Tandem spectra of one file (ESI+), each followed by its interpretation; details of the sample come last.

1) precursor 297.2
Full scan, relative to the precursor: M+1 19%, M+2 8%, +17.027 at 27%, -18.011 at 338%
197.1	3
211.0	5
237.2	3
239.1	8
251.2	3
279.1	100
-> Tentative composition C18H33O3+. A better scan would help confirm this. Elutes at 87.6 min. CE 35.

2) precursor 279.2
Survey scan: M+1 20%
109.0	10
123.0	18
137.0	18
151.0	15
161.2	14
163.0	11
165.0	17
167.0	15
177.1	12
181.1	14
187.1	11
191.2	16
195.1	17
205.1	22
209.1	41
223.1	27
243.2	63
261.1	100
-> Tentative composition C18H31O2+. Another ion of the same compound would help confirm this. Elutes at 87.7 min. CE 35.

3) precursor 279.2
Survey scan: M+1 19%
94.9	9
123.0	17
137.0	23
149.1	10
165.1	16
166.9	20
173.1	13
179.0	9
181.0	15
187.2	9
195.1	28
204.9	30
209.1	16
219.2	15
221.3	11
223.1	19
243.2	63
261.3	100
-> Tentative composition C18H31O2+. Another ion of the same compound would help confirm this. Elutes at 87.8 min. CE 35.

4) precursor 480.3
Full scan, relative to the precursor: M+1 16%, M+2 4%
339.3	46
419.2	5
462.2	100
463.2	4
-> Tentative composition C23H47NO7P+. Elutes at 87.8 min. CE 35.

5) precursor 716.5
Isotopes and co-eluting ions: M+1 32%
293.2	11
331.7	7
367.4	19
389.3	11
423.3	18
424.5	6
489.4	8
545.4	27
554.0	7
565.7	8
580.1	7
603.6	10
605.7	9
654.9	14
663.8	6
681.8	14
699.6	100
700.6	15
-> Tentative composition C39H75NO8P+. A better scan would help confirm this. Elutes at 89.0 min. CE 35.

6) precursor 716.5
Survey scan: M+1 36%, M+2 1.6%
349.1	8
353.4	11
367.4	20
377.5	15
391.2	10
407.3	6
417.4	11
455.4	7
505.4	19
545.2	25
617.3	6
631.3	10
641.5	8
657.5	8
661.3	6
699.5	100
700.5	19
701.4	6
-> Tentative composition C39H75NO8P+. A better scan would help confirm this. Elutes at 89.1 min. CE 35.

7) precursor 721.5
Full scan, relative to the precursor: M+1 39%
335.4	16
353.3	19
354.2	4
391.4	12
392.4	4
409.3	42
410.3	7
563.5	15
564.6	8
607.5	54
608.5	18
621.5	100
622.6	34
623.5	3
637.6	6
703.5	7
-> Tentative composition C39H71NaO8P+. Another ion of the same compound would help confirm this. Elutes at 89.1 min. CE 35.

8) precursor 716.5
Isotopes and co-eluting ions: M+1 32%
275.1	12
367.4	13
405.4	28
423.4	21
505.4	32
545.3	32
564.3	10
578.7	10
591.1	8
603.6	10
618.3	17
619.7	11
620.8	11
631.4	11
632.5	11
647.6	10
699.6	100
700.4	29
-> Tentative composition C39H75NO8P+. A better scan would help confirm this. Elutes at 89.1 min. CE 35.

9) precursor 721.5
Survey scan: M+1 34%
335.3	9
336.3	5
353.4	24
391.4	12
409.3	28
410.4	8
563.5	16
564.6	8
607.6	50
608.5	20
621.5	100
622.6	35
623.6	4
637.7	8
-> Tentative composition C39H71NaO8P+. Another ion of the same compound would help confirm this. Elutes at 89.1 min. CE 35.

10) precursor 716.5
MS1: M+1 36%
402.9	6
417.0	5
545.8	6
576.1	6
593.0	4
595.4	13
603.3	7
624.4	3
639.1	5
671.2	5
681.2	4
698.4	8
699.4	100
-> Tentative composition C39H75NO8P+. A better scan would help confirm this. Elutes at 89.3 min. CE 35.

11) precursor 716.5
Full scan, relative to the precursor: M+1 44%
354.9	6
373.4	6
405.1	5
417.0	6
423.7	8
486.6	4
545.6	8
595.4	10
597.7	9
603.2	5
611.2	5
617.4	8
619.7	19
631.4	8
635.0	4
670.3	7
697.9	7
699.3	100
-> Tentative composition C39H75NO8P+. A better scan would help confirm this. Elutes at 89.3 min. CE 35.

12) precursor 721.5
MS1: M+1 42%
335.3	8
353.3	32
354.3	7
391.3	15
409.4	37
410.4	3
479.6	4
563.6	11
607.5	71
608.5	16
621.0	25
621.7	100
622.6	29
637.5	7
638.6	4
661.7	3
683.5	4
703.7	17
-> Tentative composition C39H71NaO8P+. Another ion of the same compound would help confirm this. Elutes at 89.4 min. CE 35.

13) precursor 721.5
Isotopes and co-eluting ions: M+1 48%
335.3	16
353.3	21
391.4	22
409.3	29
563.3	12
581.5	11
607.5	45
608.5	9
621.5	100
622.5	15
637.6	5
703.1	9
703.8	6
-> Tentative composition C39H71NaO8P+. Another ion of the same compound would help confirm this. Elutes at 89.4 min. CE 35.

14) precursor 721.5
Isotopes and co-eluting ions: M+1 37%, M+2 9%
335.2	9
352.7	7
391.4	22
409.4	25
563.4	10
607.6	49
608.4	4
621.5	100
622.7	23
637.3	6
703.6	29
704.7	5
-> Tentative composition C39H71NaO8P+. Another ion of the same compound would help confirm this. Elutes at 89.5 min. CE 35.

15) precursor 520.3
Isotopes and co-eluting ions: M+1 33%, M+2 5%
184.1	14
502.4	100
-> Tentative composition C26H51NO7P+. Elutes at 89.7 min. CE 35.

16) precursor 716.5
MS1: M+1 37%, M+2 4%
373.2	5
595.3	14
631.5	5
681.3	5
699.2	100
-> Tentative composition C39H75NO8P+. A better scan would help confirm this. Elutes at 89.8 min. CE 35.

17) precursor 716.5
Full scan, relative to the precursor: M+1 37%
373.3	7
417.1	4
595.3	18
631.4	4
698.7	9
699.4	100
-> Tentative composition C39H75NO8P+. A better scan would help confirm this. Elutes at 89.9 min. CE 35.

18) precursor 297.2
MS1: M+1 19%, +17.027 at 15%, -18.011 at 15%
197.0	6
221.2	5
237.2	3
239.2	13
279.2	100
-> Composition C18H33O3+; not identified further. A better scan would help confirm this. Elutes at 91.1 min. CE 35.

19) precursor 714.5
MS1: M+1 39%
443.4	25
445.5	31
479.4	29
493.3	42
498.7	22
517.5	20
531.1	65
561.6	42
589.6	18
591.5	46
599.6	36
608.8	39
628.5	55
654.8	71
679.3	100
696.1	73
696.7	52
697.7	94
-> Tentative composition C39H73NO8P+. A better scan would help confirm this. Elutes at 91.8 min. CE 35.

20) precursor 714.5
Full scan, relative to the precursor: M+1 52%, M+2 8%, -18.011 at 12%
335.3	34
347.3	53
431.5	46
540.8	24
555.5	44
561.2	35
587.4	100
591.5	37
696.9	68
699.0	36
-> Tentative composition C39H73NO8P+. A better scan would help confirm this. Elutes at 91.8 min. CE 35.

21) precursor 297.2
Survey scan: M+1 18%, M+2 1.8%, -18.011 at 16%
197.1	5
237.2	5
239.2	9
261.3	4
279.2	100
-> Tentative composition C18H33O3+. A better scan would help confirm this. Elutes at 92.0 min. CE 35.

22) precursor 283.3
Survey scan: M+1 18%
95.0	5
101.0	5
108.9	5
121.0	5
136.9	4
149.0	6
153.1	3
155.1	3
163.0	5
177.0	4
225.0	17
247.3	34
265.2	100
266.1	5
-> Tentative composition C18H35O2+. A better scan would help confirm this. Elutes at 92.1 min. CE 35.

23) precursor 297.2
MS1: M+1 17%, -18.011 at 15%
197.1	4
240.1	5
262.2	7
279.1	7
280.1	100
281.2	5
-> Tentative composition C18H33O3+. A better scan would help confirm this. Elutes at 92.1 min. CE 35.

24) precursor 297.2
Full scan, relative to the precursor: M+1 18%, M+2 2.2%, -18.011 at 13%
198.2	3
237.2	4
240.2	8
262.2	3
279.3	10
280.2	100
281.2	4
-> Tentative composition C18H33O3+. A better scan would help confirm this. Elutes at 92.1 min. CE 35.

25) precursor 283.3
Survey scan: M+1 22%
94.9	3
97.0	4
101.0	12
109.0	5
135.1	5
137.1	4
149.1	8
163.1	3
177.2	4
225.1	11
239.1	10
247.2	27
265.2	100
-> Tentative composition C18H35O2+. A better scan would help confirm this. Elutes at 92.1 min. CE 35.

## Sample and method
Listed for the study as a whole: food metagenome, blank sample
Acquired on: LTQ-FT (Thermo Fisher Scientific)
Sample metadata: organism: food metagenome; food: Tofu
Title: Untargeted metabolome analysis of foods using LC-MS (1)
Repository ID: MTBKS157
